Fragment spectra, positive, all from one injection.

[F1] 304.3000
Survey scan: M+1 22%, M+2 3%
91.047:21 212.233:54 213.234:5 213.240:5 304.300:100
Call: Ion formula C21H38N+; adduct and structure open. This scan alone may not settle the call. RT 21.2 min. Energy setting: 15.

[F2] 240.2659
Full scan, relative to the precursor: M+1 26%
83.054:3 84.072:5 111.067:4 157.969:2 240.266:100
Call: Ion formula C16H34N+; adduct and structure open. Possibly formed in the source. RT 21.2 min. Energy setting: 15.

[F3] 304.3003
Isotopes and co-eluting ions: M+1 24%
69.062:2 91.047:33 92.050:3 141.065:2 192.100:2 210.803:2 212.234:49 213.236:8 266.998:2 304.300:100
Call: Ion formula C21H38N+; adduct and structure open. This scan alone may not settle the call. RT 21.3 min. Energy setting: 15.

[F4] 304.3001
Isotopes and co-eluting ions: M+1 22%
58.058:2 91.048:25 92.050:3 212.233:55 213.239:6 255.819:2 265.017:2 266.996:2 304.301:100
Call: Ion formula C21H38N+; adduct and structure open. This scan alone may not settle the call. RT 21.2 min. Energy setting: 15.

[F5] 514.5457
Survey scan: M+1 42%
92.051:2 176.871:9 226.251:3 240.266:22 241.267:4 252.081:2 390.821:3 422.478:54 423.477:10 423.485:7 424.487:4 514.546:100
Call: Losses from the precursor: C3H9NO2 to 423.485, C3H9NO2 to 423.477. RT 21.3 min. Energy setting: 15.

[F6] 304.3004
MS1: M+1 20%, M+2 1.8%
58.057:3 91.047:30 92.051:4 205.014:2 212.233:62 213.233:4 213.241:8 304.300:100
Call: Ion formula C21H38N+; adduct and structure open. This scan alone may not settle the call. RT 21.3 min. Energy setting: 15.

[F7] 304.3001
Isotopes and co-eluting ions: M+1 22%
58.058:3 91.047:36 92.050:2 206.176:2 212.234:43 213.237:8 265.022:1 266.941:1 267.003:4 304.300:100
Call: Ion formula C21H38N+; adduct and structure open. This scan alone may not settle the call. RT 21.2 min. Energy setting: 15.

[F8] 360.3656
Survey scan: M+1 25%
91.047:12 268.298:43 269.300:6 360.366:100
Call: Ranked ion formulas (unconfirmed): C25H46N+ (39% of fragment height). RT 21.1 min. Energy setting: 15.

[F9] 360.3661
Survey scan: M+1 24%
91.047:11 268.298:42[C18H38N+ (loss of C7H8)] 269.303:11 360.365:100[C25H46N+ precursor]
Call: [M]+ of C25H46N; probably Cetalkonium, CCCCCCCCCCCCCCCC[N+](C)(C)Cc1ccccc1 or a near isomer. Class: Benzene and substituted derivatives. This scan alone may not settle the call. Estimated probability 0.83. RT 21.2 min. Energy setting: 15.
Ranked candidates for C25H46N [M]+: 0.83 Cetalkonium, CCCCCCCCCCCCCCCC[N+](C)(C)Cc1ccccc1; 0.17 not listed

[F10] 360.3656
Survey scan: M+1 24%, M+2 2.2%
91.047:11 268.298:40[C18H38N+ (loss of C7H8)] 269.302:10 270.305:2 360.365:100[C25H46N+ precursor]
Call: [M]+ of C25H46N; probably Cetalkonium, CCCCCCCCCCCCCCCC[N+](C)(C)Cc1ccccc1 or a near isomer. Class: Benzene and substituted derivatives. This scan alone may not settle the call. Estimated probability 0.85. RT 21.3 min. Energy setting: 15.
Ranked candidates for C25H46N [M]+: 0.85 Cetalkonium, CCCCCCCCCCCCCCCC[N+](C)(C)Cc1ccccc1; 0.15 not listed

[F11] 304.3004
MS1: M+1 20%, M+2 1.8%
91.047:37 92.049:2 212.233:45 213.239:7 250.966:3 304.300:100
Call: Ion formula C21H38N+; adduct and structure open. This scan alone may not settle the call. RT 21.3 min. Energy setting: 15.

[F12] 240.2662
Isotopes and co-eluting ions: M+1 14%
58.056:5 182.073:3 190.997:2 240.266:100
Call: Ion formula C16H34N+; adduct and structure open. Possibly formed in the source. RT 21.2 min. Energy setting: 15.

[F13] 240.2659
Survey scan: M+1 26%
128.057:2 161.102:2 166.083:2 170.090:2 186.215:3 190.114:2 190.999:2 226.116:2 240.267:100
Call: Ion formula C16H34N+; adduct and structure open. Possibly formed in the source. RT 21.3 min. Energy setting: 15.

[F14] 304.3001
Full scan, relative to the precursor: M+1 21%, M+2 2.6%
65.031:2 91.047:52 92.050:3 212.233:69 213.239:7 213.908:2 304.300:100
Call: Ion formula C21H38N+; adduct and structure open. This scan alone may not settle the call. Some main peaks are unassigned, so the spectrum may be mixed. RT 21.1 min. Energy setting: 15.

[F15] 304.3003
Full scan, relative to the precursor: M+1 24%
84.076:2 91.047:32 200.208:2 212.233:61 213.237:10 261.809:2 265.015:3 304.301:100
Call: Ion formula C21H38N+; adduct and structure open. This scan alone may not settle the call. RT 21.2 min. Energy setting: 15.

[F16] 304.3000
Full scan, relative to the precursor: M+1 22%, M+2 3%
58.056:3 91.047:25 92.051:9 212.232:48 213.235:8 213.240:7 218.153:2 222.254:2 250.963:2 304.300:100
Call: Ion formula C21H38N+; adduct and structure open. This scan alone may not settle the call. RT 21.2 min. Energy setting: 15.

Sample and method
Acquired on: Waters SYNAPT G2-S
